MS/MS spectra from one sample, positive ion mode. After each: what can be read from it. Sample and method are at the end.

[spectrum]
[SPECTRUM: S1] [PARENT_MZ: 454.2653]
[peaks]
  147.077|167 [C5H11N2O3+]
  183.148|328
  198.123|373 [C9H16N3O2+]
  211.142|188 [C9H17N5O+•]
  226.118|771
  230.114|528 [C9H16N3O4+]
  231.097|310 [C9H15N2O5+]
  244.130|999 [C10H18N3O4+]
  245.130|143
  248.124|189 [C9H18N3O5+]
  327.167|159 [C14H23N4O5+]
  328.150|187 [C14H22N3O6+]
  341.182|758 [C15H25N4O5+]
  345.178|579 [C14H25N4O6+]
ID: C21H36N5O6+; most likely C21H35N5O6 as [M+H]+. No structure assigned. (p = 0.81). Retention time: 0.8 min.

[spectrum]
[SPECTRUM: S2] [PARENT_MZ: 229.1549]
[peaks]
  84.044|86 [C4H6NO+]
  84.083|116
  86.096|274 [C5H12N+]
  98.064|42
  116.070|999 [C5H10NO2+]
  116.097|62
  117.071|49
  122.059|45
  130.052|122
  130.084|47
  139.083|42
  194.114|44
  212.102|59
  213.084|96
ID: C11H21N2O3+; most likely C11H20N2O3 as [M+H]+. No structure assigned. Class: Carboxylic acids and derivatives. (p = 0.89). Retention time: 0.8 min.

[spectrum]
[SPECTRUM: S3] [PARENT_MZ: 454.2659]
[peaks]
  115.087|197 [C5H11N2O+]
  147.077|253 [C5H11N2O3+]
  183.149|429 [C10H19N2O+]
  198.124|412 [C9H16N3O2+]
  211.145|220 [C11H19N2O2+]
  226.118|747
  230.113|719 [C9H16N3O4+]
  231.097|385 [C9H15N2O5+]
  244.129|999 [C10H18N3O4+]
  245.130|201
  248.125|260 [C9H18N3O5+]
  328.149|266 [C14H22N3O6+]
  341.182|689 [C15H25N4O5+]
  345.178|756 [C14H25N4O6+]
ID: C21H36N5O6+; most likely C21H35N5O6 as [M+H]+. No structure assigned. (p = 0.82). Retention time: 0.8 min.

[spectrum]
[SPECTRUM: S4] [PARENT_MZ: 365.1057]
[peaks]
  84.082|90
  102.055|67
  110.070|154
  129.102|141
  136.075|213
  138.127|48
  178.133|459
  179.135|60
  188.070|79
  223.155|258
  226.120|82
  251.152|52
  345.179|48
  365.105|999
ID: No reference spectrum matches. No formula scored well. By mass alone: 129.102 C6H13N2O+, 102.055 C4H8NO2+. Retention time: 0.9 min.

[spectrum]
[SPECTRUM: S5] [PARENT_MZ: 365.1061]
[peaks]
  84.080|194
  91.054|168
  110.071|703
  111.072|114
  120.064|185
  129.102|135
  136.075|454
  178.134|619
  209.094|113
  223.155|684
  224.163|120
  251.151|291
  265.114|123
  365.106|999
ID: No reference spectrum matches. No formula scored well. By mass alone: 110.071 C5H8N3+, 91.054 C7H7+. Retention time: 0.9 min.

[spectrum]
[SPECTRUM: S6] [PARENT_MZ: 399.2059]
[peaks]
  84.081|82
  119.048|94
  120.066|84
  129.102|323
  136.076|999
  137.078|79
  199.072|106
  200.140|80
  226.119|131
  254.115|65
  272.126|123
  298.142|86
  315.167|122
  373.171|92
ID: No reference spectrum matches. No formula scored well. By mass alone: 136.076 C8H10NO+, 129.102 C6H13N2O+, 120.066 C4H10NO3+, 84.081 C5H10N+. Retention time: 0.9 min.

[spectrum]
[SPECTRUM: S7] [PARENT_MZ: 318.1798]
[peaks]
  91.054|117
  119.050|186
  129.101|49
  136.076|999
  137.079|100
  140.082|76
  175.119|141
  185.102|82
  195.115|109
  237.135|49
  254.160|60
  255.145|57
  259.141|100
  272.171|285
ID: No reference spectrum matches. Candidate ion formulas, none certain: C17H24N3O3+ (44% of fragment height). By mass alone: 91.054 C7H7+. Retention time: 0.9 min.

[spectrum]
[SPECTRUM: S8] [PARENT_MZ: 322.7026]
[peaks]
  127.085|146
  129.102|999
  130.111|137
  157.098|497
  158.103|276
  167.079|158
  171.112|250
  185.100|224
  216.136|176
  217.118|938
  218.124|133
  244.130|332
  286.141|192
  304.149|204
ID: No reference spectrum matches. No formula scored well. Retention time: 0.9 min.

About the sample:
Source: Homo sapiens
Acquired on: maXis
Clinical group: healthy
Method: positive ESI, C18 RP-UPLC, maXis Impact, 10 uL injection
Extract: methanol-water (4:1)
Material: breast milk
MassIVE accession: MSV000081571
